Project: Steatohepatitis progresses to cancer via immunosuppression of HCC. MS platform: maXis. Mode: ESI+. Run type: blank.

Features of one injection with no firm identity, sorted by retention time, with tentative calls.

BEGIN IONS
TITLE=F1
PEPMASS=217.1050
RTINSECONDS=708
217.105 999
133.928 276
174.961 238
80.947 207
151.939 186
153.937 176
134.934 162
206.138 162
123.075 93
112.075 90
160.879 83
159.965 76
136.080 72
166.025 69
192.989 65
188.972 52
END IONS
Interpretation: Reads as inorganic or metal-containing ion. A better scan would help confirm this. (p = 0.77)

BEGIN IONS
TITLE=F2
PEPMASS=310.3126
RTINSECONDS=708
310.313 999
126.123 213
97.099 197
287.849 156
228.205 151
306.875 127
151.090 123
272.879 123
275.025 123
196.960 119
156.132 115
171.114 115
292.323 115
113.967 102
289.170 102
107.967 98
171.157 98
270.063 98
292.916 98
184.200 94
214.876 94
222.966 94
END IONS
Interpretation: Tentative composition C20H40NO+. A better scan would help confirm this. Much of the strong signal is not assigned to this ion.

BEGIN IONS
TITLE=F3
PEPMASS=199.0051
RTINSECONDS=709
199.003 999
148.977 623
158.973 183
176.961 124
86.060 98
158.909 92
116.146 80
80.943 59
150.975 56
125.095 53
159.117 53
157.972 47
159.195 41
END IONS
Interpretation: Reads as inorganic or metal-containing ion. (p = 0.80)

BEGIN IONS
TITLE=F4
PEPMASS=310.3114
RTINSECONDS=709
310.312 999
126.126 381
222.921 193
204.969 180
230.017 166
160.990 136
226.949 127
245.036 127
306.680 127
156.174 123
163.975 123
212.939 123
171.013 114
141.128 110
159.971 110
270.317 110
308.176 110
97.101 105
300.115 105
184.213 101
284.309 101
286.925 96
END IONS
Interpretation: Tentative composition C20H40NO+. A better scan would help confirm this.

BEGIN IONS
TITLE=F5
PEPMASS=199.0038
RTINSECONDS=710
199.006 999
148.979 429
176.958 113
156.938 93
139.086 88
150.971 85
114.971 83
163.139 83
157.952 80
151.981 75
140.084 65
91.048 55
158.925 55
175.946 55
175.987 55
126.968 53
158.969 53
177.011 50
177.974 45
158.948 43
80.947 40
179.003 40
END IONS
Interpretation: Reads as inorganic or metal-containing ion. A better scan would help confirm this. (p = 0.78)

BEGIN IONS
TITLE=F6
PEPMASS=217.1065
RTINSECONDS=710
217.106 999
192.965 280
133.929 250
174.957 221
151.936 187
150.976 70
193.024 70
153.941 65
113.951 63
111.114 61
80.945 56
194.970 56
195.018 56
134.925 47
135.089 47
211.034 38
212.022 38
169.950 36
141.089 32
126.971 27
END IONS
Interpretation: Reads as inorganic or metal-containing ion. A better scan would help confirm this. (p = 0.74)

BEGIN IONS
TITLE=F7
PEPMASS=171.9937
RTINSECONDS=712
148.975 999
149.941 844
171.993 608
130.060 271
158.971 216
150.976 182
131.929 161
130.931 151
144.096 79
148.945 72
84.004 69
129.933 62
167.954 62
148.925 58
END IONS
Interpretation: Reads as inorganic or metal-containing ion. (p = 0.80)

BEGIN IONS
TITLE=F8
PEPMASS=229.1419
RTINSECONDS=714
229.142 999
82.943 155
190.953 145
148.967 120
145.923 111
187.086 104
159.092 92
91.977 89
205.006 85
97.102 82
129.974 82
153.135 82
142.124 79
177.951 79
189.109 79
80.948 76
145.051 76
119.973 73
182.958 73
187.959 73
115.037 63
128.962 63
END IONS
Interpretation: Not annotated.

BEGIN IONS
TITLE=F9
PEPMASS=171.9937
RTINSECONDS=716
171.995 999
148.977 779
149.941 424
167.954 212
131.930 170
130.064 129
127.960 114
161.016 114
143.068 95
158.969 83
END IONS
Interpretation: Reads as inorganic or metal-containing ion. (p = 0.80)

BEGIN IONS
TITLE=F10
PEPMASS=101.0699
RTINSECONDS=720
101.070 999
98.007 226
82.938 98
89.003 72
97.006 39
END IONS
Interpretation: Tentative composition C4H9N2O+. A better scan would help confirm this.

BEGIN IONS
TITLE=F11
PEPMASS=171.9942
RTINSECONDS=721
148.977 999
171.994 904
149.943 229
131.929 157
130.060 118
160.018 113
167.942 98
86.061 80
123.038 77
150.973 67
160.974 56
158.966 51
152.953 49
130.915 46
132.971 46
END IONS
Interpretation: Reads as inorganic or metal-containing ion. A better scan would help confirm this. (p = 0.78)

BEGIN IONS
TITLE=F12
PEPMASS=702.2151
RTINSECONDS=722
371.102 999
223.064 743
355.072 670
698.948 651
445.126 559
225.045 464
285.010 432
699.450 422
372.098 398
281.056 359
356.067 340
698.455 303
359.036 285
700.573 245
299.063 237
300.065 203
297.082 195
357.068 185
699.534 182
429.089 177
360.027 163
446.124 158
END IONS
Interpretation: Reads as siloxane background ion. (p = 0.95)

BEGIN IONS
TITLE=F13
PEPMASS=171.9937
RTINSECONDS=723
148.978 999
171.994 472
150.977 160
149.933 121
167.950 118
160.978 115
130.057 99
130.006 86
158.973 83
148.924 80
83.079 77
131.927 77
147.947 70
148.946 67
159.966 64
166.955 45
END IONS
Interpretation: Reads as inorganic or metal-containing ion. A better scan would help confirm this. (p = 0.78)

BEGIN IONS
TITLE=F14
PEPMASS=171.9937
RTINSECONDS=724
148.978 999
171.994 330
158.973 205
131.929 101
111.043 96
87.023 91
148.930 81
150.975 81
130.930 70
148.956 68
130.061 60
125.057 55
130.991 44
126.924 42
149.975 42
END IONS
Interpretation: Reads as inorganic or metal-containing ion. (p = 0.80)

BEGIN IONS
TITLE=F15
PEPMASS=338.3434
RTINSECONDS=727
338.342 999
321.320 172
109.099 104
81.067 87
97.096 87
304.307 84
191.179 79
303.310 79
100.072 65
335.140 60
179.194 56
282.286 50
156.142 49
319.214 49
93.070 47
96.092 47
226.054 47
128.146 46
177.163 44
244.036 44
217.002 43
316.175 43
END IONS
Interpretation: Tentative composition C22H44NO+. A better scan would help confirm this.

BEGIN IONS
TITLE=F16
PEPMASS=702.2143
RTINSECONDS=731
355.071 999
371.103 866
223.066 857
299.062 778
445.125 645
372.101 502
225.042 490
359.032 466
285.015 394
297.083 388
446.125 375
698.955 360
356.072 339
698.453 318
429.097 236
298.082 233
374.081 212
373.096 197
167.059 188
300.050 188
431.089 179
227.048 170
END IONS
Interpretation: Reads as siloxane background ion. (p = 0.95)

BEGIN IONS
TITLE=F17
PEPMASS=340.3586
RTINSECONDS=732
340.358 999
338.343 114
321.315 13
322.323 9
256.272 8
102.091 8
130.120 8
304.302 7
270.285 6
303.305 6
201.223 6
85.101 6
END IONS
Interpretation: The ion is C22H46NO+.

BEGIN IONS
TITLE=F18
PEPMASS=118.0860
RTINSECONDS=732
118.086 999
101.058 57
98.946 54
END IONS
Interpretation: The ion is C5H12NO2+. A better scan would help confirm this.

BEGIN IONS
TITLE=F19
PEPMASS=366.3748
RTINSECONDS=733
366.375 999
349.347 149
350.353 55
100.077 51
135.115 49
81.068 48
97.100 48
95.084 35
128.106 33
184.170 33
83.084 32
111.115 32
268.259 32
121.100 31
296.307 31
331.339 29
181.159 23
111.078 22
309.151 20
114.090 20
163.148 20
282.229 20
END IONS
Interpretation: Probably FA 24:1 amide, C24H47NO, as [M+H]+. (p = 0.74).
Annotated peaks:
  81.068 C6H9+
  83.084 C6H11+
  97.100 C7H13+
  100.077 C5H10NO+
  114.090 C6H12NO+
  121.100 C9H13+
  128.106 C7H14NO+
  135.115 C10H15+
  163.148 C12H19+
  181.159 C12H21O+ loss of C12H27N
  184.170 C11H22NO+ loss of C13H26
  349.347 C24H45O+ loss of NH3
  366.375 precursor

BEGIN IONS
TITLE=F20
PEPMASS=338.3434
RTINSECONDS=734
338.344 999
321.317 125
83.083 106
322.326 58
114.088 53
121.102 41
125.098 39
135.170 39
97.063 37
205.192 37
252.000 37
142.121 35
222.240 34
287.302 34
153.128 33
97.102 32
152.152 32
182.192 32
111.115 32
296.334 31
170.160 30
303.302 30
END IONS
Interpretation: Tentative composition C22H44NO+.

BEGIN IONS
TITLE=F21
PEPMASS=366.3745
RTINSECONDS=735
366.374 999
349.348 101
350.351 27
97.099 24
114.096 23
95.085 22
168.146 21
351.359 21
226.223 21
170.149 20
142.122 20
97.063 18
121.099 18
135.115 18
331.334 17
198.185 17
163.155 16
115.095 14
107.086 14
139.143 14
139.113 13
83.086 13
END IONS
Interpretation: A weak lead: FA 24:1 amide, C24H47NO, [M+H]+. A better scan would help confirm this. (p = 0.57).
Annotated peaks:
  83.086 C6H11+
  95.085 C7H11+
  97.063 C6H9O+
  107.086 C8H11+
  135.115 C10H15+
  139.113 C9H15O+
  142.122 C8H16NO+
  198.185 C12H24NO+ loss of C12H24
  331.334 C24H43+ loss of H2O + NH3
  349.348 C24H45O+ loss of NH3
  366.374 precursor

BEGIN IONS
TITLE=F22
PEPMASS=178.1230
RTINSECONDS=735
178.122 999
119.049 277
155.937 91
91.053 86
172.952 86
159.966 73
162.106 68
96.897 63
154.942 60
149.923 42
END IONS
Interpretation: The ion is C11H16NO+. A better scan would help confirm this.
